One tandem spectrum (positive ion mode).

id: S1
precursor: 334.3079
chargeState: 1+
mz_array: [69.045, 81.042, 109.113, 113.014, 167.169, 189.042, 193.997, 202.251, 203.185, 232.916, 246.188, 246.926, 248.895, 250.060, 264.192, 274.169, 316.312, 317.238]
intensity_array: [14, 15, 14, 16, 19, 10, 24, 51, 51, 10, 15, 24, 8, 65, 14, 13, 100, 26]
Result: By mass alone: 69.045 C3H5N2+. No confident formula. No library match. Observed at 2207 s.

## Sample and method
Species: Homo sapiens
Acquired on: LTQ Orbitrap Velos
Treatment: mock infection (no virus)
Method: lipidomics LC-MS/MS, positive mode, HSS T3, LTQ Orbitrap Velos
Material: primary lung fibroblasts
Time: 48 h
Dataset: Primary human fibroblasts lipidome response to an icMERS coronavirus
